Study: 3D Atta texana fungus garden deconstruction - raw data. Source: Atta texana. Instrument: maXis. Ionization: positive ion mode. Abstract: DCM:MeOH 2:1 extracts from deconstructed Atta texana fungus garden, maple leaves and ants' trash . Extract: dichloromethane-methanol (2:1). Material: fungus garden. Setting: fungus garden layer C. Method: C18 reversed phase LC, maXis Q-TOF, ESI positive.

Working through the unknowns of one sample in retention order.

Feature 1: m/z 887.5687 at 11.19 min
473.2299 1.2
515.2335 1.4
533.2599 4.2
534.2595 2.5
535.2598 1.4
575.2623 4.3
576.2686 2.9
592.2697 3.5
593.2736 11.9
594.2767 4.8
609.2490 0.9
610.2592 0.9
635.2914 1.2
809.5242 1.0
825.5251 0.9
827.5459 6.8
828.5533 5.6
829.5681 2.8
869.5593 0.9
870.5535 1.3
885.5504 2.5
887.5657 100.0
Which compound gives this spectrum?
Best ion formula, uncertain: C55H75N4O6+. Class: Tetrapyrroles and derivatives. This scan alone may not settle the call. Estimated probability 0.85.
Candidates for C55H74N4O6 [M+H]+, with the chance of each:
- Bacteriochlorophyll B, CC=C1c2cc3[nH]c4c(c3C)C(=O)C(C(=O)OC)c4c3nc(cc4[nH]c(cc(n2)C1C)c(C(C)=O)c4C)C(C)C3CCC(=O)OCC=C(C)CCCC(C)CCCC(C)CCCC(C)C, p=0.11
- C=Cc1c(C)c2cc3nc(c4c5[nH]c(cc6nc(cc1[nH]2)C(=O)C6(C)CC)c(C)c5C(=O)C4C(=O)OC)C(CCC(=O)OCC=C(C)CCCC(C)CCCC(C)CCCC(C)C)C3C, p=0.03
- none of these, p=0.86
Peak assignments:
- 887.5657 = precursor
- 869.5593 = C55H73N4O5+ loss of H2O
- 827.5459 = C53H71N4O4+ loss of C2H4O2
- 593.2736 = C35H37N4O5+
- 592.2697 = C37H38NO6+
- 575.2623 = C35H35N4O4+
- 535.2598 = C34H35N2O4+
- 534.2595 = C30H36N3O6+
- 515.2335 = C34H31N2O3+

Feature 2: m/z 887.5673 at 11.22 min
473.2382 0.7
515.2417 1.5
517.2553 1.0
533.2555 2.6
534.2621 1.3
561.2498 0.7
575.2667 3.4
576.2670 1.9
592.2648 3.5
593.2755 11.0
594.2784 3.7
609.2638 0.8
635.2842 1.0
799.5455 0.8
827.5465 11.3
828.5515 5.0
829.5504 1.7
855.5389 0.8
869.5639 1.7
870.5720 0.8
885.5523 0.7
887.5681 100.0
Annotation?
Best ion formula, uncertain: C55H75N4O6+. Class: Tetrapyrroles and derivatives. This scan alone may not settle the call. Estimated probability 0.86.
Candidates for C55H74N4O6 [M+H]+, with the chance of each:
- Bacteriochlorophyll B, CC=C1c2cc3[nH]c4c(c3C)C(=O)C(C(=O)OC)c4c3nc(cc4[nH]c(cc(n2)C1C)c(C(C)=O)c4C)C(C)C3CCC(=O)OCC=C(C)CCCC(C)CCCC(C)CCCC(C)C, p=0.12
- C=Cc1c(C)c2cc3nc(c4c5[nH]c(cc6nc(cc1[nH]2)C(=O)C6(C)CC)c(C)c5C(=O)C4C(=O)OC)C(CCC(=O)OCC=C(C)CCCC(C)CCCC(C)CCCC(C)C)C3C, p=0.04
- none of these, p=0.84
Peak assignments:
- 887.5681 = precursor
- 855.5389 = C54H71N4O5+ loss of CH4O
- 827.5465 = C53H71N4O4+ loss of C2H4O2
- 635.2842 = C37H39N4O6+
- 593.2755 = C35H37N4O5+
- 592.2648 = C35H36N4O5+•
- 575.2667 = C35H35N4O4+
- 561.2498 = C34H33N4O4+
- 533.2555 = C33H33N4O3+
- 517.2553 = C32H37O6+
- 473.2382 = C24H33N4O6+

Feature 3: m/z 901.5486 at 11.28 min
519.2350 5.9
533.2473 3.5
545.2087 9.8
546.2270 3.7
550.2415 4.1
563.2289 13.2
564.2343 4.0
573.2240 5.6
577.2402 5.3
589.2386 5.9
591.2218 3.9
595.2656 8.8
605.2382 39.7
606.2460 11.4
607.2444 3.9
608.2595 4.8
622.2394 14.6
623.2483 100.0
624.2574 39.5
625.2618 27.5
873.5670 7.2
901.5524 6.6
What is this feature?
[M+H]+ of C55H72N4O7; a weak lead is C=CC1=C(C)C2=NC1=CC1=NC(=C(CC)C1=CO)C=c1[nH]c3c(c1C)C(=O)C(O)(C(=O)OC)C=3C1=NC(=C2)C(C)C1CCC(=O)OCC=C(C)CCCC(C)CCCC(C)CCCC(C)C or something close to it. Estimated probability 0.56.
Candidates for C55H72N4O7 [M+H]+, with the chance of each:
- C=CC1=C(C)C2=NC1=CC1=NC(=C(CC)C1=CO)C=c1[nH]c3c(c1C)C(=O)C(O)(C(=O)OC)C=3C1=NC(=C2)C(C)C1CCC(=O)OCC=C(C)CCCC(C)CCCC(C)CCCC(C)C, p=0.56
- none of these, p=0.44
Peak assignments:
- 901.5524 = precursor
- 625.2618 = C35H37N4O7+
- 624.2574 = C35H36N4O7+•
- 623.2483 = C35H35N4O7+
- 622.2394 = C35H34N4O7+•
- 606.2460 = C37H36NO7+
- 605.2382 = C35H33N4O6+
- 595.2656 = C37H39O7+
- 573.2240 = C37H33O6+
- 563.2289 = C33H31N4O5+
- 545.2087 = C34H29N2O5+
- 519.2350 = C31H35O7+

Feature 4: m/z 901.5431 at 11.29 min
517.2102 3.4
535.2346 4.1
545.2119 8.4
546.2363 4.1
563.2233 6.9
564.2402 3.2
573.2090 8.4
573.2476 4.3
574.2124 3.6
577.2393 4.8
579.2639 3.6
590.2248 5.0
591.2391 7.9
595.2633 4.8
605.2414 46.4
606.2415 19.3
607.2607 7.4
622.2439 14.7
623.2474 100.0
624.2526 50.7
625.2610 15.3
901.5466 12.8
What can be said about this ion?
[M+H]+ of C55H72N4O7; a weak lead is C=CC1=C(C)C2=NC1=CC1=NC(=C(CC)C1=CO)C=c1[nH]c3c(c1C)C(=O)C(O)(C(=O)OC)C=3C1=NC(=C2)C(C)C1CCC(=O)OCC=C(C)CCCC(C)CCCC(C)CCCC(C)C or something close to it. Estimated probability 0.56.
Candidates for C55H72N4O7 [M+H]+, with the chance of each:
- C=CC1=C(C)C2=NC1=CC1=NC(=C(CC)C1=CO)C=c1[nH]c3c(c1C)C(=O)C(O)(C(=O)OC)C=3C1=NC(=C2)C(C)C1CCC(=O)OCC=C(C)CCCC(C)CCCC(C)CCCC(C)C, p=0.56
- none of these, p=0.44
Peak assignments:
- 901.5466 = precursor
- 623.2474 = C35H35N4O7+
- 622.2439 = C35H34N4O7+•
- 605.2414 = C35H33N4O6+
- 591.2391 = C37H35O7+
- 573.2476 = C35H33N4O4+
- 546.2363 = C34H32N3O4+
- 535.2346 = C32H31N4O4+

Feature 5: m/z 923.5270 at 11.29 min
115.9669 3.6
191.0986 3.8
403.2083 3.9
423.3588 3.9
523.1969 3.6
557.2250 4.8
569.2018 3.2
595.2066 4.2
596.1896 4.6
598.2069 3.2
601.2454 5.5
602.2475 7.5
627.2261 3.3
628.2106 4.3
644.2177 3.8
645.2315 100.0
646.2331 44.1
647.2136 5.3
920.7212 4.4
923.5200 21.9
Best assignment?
C55H72N4NaO7+; most likely C55H72N4O7 as [M+Na]+. No structure assigned. This scan alone may not settle the call. Estimated probability 0.73.
Peak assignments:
- 923.5200 = precursor
- 601.2454 = C36H33N4O5+
- 595.2066 = C37H32NaO6+

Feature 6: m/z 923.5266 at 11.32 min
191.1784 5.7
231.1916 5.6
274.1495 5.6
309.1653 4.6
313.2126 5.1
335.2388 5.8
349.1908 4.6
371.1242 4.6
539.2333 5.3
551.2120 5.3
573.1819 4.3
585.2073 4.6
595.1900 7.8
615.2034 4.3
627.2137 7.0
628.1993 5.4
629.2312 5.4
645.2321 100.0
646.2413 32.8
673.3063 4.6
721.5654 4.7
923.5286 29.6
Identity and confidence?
C55H72N4NaO7+; most likely C55H72N4O7 as [M+Na]+. No structure assigned. This scan alone may not settle the call. Estimated probability 0.73.
Peak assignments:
- 923.5286 = precursor
- 585.2073 = C33H30N4NaO5+
- 551.2120 = C31H32N2NaO6+
- 539.2333 = C36H31N2O3+
- 191.1784 = C14H23+

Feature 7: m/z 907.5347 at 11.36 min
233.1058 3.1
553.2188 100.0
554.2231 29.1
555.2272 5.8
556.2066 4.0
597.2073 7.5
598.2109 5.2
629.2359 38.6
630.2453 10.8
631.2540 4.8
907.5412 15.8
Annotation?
Best ion formula, uncertain: C55H72N4NaO6+. Estimated probability 0.51.
Candidates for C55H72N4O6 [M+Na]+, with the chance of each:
- Pheophytin-b, C=Cc1c(C)c2cc3nc(c4c5[nH]c(cc6nc(cc1[nH]2)C(C=O)=C6CC)c(C)c5C(=O)C4C(=O)OC)C(CCC(=O)OCC=C(C)CCCC(C)CCCC(C)CCCC(C)C)C3C, p=0.12
- none of these, p=0.88
Peak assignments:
- 907.5412 = precursor
- 597.2073 = C34H30N4NaO5+
- 556.2066 = C34H31NNaO5+
- 553.2188 = C33H30N4NaO3+

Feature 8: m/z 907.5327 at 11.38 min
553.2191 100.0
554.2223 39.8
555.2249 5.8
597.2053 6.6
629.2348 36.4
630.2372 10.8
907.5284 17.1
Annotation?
Best ion formula, uncertain: C55H72N4NaO6+. Estimated probability 0.51.
Candidates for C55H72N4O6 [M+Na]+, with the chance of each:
- Pheophytin-b, C=Cc1c(C)c2cc3nc(c4c5[nH]c(cc6nc(cc1[nH]2)C(C=O)=C6CC)c(C)c5C(=O)C4C(=O)OC)C(CCC(=O)OCC=C(C)CCCC(C)CCCC(C)CCCC(C)C)C3C, p=0.13
- none of these, p=0.87
Peak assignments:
- 907.5284 = precursor
- 629.2348 = C35H34N4NaO6+
- 553.2191 = C33H30N4NaO3+
